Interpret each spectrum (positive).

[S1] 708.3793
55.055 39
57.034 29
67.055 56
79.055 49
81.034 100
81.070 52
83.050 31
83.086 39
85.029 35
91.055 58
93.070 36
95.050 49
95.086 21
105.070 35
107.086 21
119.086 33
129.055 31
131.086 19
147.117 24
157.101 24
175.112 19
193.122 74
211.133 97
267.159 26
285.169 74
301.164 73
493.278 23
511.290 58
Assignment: Likely formula C33H54O15 ([M+NH4]+, ion C33H58NO15+). Confidence 0.88. CE 27.5.

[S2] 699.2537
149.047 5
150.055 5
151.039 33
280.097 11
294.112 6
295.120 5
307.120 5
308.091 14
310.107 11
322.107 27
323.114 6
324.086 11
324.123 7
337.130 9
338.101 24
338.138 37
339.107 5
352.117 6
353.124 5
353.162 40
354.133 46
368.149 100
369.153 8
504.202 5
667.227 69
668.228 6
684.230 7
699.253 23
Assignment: Losses from the precursor: CH4O to 667.227. Tentative formulas, best first: C38H39N2O11+, score 0.15. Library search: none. CE 27.5.

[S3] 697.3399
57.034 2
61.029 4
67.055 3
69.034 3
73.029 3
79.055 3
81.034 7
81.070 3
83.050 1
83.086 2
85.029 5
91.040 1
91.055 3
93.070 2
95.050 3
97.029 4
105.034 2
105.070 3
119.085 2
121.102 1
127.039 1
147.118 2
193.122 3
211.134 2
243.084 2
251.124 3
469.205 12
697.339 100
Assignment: Tentatively the lipid MGDG 24:4;O4 (C33H54O14, [M+Na]+). Confidence 0.52. CE 27.5.

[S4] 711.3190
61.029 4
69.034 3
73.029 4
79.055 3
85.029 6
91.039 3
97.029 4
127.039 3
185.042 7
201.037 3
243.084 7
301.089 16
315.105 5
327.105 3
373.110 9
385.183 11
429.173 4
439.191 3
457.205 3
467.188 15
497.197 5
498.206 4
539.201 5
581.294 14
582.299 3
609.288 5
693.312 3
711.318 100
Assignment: Best ion formula, uncertain: C33H52NaO15+. Confidence 0.63. CE 27.5.
Chance of each structure for C33H52O15 [M+Na]+: Nitric oxide production-IN-1, C=C(CCC1(O)OC2CC3C4C(O)C(=O)C5(O)C(O)C(O)C(O)C(O)C5(C)C4CCC3(C)C2C1C)COC1OC(CO)C(O)C(O)C1O: 0.14; CC1COC2(CC1OC1OC(CO)C(O)C(O)C1O)OC1CC3C4C(O)C(=O)C5(O)C(O)C(O)C(O)C(O)C5(C)C4CCC3(C)C1C2C: 0.05; something else: 0.81

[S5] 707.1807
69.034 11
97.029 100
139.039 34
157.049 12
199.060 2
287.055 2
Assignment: Tentatively CC(=O)OC1COC(OCC2OC(Oc3c(-c4ccc(O)cc4)oc4cc(O)cc(O)c4c3=O)C(O)C(O)C2O)C(OC(C)=O)C1OC(C)=O or a related isomer (C32H34O18, [M+H]+). Confidence 0.51. CE 27.5.

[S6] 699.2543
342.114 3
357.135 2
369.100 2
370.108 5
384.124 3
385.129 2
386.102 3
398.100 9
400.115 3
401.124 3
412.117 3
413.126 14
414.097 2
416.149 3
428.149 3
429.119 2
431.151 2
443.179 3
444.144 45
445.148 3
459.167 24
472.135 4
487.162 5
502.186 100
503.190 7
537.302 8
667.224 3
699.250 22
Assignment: Tentative formulas, best first: C38H39N2O11+, score 0.11. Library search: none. CE 27.5.

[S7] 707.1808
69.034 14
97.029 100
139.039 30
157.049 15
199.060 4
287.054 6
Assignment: Tentatively CC(=O)OC1COC(OCC2OC(Oc3c(-c4ccc(O)cc4)oc4cc(O)cc(O)c4c3=O)C(O)C(O)C2O)C(OC(C)=O)C1OC(C)=O or a related isomer (C32H34O18, [M+H]+). Class: Flavonoids. Confidence 0.51. CE 27.5.

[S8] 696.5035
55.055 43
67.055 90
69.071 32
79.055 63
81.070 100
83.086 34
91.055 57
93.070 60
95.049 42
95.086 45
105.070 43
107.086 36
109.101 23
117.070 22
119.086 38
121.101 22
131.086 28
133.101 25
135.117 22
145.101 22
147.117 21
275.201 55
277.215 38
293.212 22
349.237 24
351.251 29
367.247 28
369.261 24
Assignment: Tentative formulas, best first: C39H70NO9+, score 0.82. If right, neutral C39H69NO9, [M+H]+. Under C39H70NO9+: main product ions: 275.201 C18H27O2+, 93.070 C7H9+, 91.055 C7H7+, 81.070 C6H9+, 79.055 C6H7+, 67.055 C5H7+. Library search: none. CE 27.5.

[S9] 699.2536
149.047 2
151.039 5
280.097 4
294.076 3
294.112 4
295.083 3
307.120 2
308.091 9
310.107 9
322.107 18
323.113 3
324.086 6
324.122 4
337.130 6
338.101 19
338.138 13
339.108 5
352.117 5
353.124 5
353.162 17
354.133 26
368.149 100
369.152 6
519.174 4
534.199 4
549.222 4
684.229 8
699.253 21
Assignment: Tentative formulas, best first: C38H39N2O11+, score 0.13. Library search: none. CE 27.5.

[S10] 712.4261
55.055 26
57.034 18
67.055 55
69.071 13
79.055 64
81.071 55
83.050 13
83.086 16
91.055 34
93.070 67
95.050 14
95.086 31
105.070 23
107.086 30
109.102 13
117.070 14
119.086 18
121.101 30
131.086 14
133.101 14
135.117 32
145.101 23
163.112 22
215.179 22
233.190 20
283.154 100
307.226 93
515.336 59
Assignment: Likely formula C37H58O12 ([M+NH4]+, ion C37H62NO12+). Confidence 0.85. CE 27.5.

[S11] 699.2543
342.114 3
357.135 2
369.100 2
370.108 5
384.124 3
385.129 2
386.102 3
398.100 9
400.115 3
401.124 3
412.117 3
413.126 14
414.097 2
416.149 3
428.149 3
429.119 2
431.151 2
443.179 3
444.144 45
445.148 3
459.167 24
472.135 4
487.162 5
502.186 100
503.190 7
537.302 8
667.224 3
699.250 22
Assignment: Tentative formulas, best first: C38H39N2O11+, score 0.11. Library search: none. CE 27.5.

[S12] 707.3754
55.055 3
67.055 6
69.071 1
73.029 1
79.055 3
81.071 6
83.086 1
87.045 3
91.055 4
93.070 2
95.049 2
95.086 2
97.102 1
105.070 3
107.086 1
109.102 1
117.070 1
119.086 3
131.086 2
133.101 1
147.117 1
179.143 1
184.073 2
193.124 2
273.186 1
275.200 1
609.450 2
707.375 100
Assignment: Low-mass fragments fit 91.055 C7H7+, 81.071 C6H9+, 67.055 C5H7+. Commonly read as 91.055 (benzyl or tropylium), though other structures fit. Tentative formulas, best first: C36H55N2O12+, score 0.09. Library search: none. CE 27.5.

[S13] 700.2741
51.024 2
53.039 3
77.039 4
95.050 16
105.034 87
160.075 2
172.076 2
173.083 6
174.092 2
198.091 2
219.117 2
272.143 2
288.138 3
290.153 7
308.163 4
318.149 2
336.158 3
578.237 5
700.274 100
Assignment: Best ion formula, uncertain: C39H42NO11+. Confidence 0.79. CE 27.5.

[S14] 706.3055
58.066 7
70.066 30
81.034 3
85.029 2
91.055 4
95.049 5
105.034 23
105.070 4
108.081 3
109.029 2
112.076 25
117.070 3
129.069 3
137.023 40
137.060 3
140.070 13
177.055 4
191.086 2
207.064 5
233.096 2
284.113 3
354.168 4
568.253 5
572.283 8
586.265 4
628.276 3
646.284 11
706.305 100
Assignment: Losses from the precursor: C2H4O2 to 646.284. Low-mass fragments fit 112.076 C6H10NO+, 70.066 C4H8N+, 58.066 C3H8N+. Commonly read as 70.066 (proline immonium), though other structures fit. Tentative formulas, best first: C35H48NO14+, score 0.38. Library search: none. CE 27.5.

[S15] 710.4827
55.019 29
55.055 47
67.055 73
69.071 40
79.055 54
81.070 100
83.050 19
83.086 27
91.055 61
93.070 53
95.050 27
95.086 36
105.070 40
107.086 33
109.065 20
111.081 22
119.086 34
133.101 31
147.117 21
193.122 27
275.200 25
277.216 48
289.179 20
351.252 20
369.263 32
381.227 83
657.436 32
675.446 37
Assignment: Losses from the precursor: H2O + NH3 to 675.446. Tentative formulas, best first: C39H68NO10+, score 0.75. Under C39H68NO10+: fragment formulas: 381.227 C21H33O6+, 93.070 C7H9+, 91.055 C7H7+, 81.070 C6H9+, 79.055 C6H7+, 67.055 C5H7+. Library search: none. CE 27.5.

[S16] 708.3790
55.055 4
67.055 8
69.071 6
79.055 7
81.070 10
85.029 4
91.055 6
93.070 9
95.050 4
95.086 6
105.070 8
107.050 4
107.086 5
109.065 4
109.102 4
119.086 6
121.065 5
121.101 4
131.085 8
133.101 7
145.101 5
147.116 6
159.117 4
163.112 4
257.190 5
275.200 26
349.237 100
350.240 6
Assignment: Fragments: 349.237 C21H33O4+, 275.200 C18H27O2+, 105.070 C8H9+, 93.070 C7H9+, 81.070 C6H9+, 67.055 C5H7+. Tentatively CCC=CCC1C(=O)C=CC1CCCCCCCC(=O)OC(CO)COC1OC(COC2OC(CO)C(O)C(O)C2O)C(O)C(O)C1O or a related isomer (C33H54O15, [M+NH4]+). Confidence 0.51. CE 27.5.
Chance of each structure for C33H54O15 [M+NH4]+: CCC=CCC1C(=O)C=CC1CCCCCCCC(=O)OC(CO)COC1OC(COC2OC(CO)C(O)C(O)C2O)C(O)C(O)C1O: 0.05; CCC=CCC1C(=O)C=CC1CCCCCCCC(=O)OCC(O)COC1OC(COC2OC(CO)C(O)C(O)C2O)C(O)C(O)C1O (in silico): 0.05; something else: 0.90

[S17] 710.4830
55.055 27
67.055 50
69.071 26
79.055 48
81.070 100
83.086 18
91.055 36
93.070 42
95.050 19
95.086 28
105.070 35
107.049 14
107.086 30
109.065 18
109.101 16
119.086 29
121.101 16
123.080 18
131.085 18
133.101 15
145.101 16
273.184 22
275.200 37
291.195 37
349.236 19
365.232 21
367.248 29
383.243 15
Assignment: Tentative formulas, best first: C39H68NO10+, score 0.75. Under C39H68NO10+: peaks explained: 93.070 C7H9+, 81.070 C6H9+, 79.055 C6H7+, 67.055 C5H7+. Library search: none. CE 27.5.

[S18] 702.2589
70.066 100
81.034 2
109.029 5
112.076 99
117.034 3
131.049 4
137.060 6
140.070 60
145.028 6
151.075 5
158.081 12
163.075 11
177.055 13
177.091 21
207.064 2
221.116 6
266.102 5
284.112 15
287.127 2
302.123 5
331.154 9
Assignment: Low-mass fragments fit 112.076 C6H10NO+, 70.066 C4H8N+. Commonly read as 70.066 (proline immonium), though other structures fit. Tentative formulas, best first: C31H44NO17+, score 0.79. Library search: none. CE 27.5.

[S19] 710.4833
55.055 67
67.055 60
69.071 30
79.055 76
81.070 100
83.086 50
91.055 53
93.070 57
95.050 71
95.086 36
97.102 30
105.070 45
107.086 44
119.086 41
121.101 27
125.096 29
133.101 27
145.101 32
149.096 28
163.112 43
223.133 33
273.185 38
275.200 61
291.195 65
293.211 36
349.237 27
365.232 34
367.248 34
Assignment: Low-mass fragments fit 95.050 C6H7O+, 81.070 C6H9+, 79.055 C6H7+. Tentative formulas, best first: C39H68NO10+, score 0.78. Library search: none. CE 27.5.

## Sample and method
Organism listed for the study: Aconitum carmichaelii
Instrument: Q Exactive
Study: Reference metabolome of Aconitum carmichaelii, several tissues, redundant spectra removed
